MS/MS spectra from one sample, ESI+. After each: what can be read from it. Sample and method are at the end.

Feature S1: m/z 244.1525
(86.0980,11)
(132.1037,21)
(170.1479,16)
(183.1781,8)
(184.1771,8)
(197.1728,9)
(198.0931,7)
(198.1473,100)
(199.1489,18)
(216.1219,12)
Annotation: Ion formula probably C12H22NO4+. This scan alone may not settle the call. Confidence 0.87. RT = 270 s.
Assigned peaks: m/z 216.1219 C10H18NO4+ (C2H4 lost); m/z 198.1473 C11H20NO2+ (CH2O2 lost); m/z 86.0980 C5H12N+ (C7H10O4 lost)

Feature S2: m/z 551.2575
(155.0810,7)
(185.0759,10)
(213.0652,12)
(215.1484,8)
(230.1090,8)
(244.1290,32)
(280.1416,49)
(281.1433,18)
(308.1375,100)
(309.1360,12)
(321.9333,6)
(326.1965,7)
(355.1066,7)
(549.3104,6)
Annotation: Likely formula C28H34N6O6 ([M+H]+, ion C28H35N6O6+). This scan alone may not settle the call. Confidence 0.88. RT = 270 s.
Assigned peaks: m/z 355.1066 C17H15N4O5+ (C11H20N2O lost); m/z 244.1290 C10H18N3O4+; m/z 215.1484 C9H19N4O2+; m/z 213.0652 C12H9N2O2+; m/z 155.0810 C7H11N2O2+

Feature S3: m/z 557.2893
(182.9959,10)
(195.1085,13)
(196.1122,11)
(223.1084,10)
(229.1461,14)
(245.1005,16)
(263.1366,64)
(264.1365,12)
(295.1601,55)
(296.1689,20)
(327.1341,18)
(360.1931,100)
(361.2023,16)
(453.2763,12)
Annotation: Ion formula probably C29H41N4O7+. This scan alone may not settle the call. Confidence 0.65. RT = 271 s.
Assigned peaks: m/z 453.2763 C27H37N2O4+ (C2H4N2O3 lost); m/z 327.1341 C18H19N2O4+; m/z 296.1689 C12H26NO7+; m/z 295.1601 C10H23N4O6+; m/z 229.1461 C13H17N4+; m/z 223.1084 C11H15N2O3+; m/z 196.1122 C14H14N+; m/z 195.1085 C5H15N4O4+

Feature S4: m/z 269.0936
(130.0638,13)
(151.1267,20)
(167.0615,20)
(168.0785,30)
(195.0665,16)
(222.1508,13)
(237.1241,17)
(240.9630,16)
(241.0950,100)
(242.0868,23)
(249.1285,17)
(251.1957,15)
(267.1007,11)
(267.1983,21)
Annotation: Ion formula probably C15H13N2O3+. This scan alone may not settle the call. RT = 271 s

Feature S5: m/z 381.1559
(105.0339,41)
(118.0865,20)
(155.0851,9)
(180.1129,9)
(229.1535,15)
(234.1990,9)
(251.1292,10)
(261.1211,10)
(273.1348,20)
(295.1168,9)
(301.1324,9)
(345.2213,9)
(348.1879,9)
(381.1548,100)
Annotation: By mass alone: 118.0865 C5H12NO2+. RT = 272 s

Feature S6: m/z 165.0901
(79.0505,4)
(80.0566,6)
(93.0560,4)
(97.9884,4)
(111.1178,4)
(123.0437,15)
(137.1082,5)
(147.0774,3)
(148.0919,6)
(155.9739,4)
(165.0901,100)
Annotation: [M+H]+ of C10H12O2; best candidate, uncertain: Propyl benzoate, CCCOC(=O)c1ccccc1. RT = 273 s

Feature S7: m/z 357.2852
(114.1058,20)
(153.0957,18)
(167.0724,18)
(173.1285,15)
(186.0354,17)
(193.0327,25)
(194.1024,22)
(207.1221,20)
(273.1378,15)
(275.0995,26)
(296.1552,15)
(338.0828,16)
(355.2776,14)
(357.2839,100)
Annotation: Ion formula probably C18H37N4O3+. This scan alone may not settle the call. RT = 275 s

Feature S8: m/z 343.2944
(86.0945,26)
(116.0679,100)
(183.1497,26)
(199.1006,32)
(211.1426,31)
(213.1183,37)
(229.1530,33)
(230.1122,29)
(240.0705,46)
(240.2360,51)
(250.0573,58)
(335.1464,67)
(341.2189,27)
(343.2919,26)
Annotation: Ion formula probably C19H39N2O3+. This scan alone may not settle the call. Much of the strong signal is not assigned to this ion. RT = 278 s

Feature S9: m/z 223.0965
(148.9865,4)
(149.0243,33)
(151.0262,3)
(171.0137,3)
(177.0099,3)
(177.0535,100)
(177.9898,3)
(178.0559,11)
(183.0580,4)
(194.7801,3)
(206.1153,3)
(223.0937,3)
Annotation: Likely Diethyl phthalate, CCOC(=O)c1ccccc1C(=O)OCC (C12H14O4, [M+H]+). This scan alone may not settle the call. Confidence 0.71. RT = 281 s.
Ranked candidates for C12H14O4 [M+H]+: Diethyl phthalate, CCOC(=O)c1ccccc1C(=O)OCC 71%; 3,3-diethoxy-2-benzofuran-1-one, CCOC1(OCC)OC(=O)c2ccccc21 5%; something else 24%
Assigned peaks: m/z 223.0937 precursor; m/z 177.0535 C10H9O3+ (C2H6O lost); m/z 149.0243 C8H5O3+ (C4H10O lost)

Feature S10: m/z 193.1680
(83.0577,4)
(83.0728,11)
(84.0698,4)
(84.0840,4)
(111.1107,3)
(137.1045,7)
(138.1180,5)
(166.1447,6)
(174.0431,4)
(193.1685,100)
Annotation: Ion formula probably C12H21N2+. This scan alone may not settle the call. RT = 282 s

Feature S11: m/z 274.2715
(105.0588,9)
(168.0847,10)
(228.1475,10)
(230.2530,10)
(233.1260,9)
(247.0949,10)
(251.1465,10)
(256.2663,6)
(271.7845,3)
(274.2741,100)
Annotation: Ion formula probably C16H36NO2+. This scan alone may not settle the call. RT = 285 s

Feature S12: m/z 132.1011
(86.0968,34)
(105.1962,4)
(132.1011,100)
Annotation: [M+H]+ of C6H13NO2; a weak lead is Leucine, CC(C)CC(N)C(=O)O or something close to it. This scan alone may not settle the call. Confidence 0.56. RT = 287 s.
Ranked candidates for C6H13NO2 [M+H]+: Leucine, CC(C)CC(N)C(=O)O 56%; Isoleucine, CCC(C)C(N)C(=O)O 6%; something else 38%
Assigned peaks: m/z 132.1011 precursor; m/z 86.0968 C5H12N+ (CH2O2 lost)

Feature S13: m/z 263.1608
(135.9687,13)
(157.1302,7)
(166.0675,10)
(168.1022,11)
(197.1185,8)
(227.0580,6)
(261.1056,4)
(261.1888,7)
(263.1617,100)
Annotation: Ion formula probably C14H24NaO3+. This ion alone may not settle the call. RT = 287 s

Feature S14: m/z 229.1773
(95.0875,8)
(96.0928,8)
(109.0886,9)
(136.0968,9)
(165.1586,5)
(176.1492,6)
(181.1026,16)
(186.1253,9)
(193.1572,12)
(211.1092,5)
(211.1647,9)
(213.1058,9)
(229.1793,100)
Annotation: Ion formula probably C13H25O3+. This scan alone may not settle the call. RT = 288 s

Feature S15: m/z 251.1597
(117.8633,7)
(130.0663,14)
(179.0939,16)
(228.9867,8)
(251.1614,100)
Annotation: Ion formula probably C13H24NaO3+. This ion alone may not settle the call. RT = 289 s

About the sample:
Organism or sample type: Staphylococcus saprophyticus
MS platform: maXis
Extract: methanol
Material: bacterial culture supernatant extract
Setting: healthy human skin isolate
Medium: Tryptic Soy Broth
Data set: Staphylococcus healthy skin isolates
MassIVE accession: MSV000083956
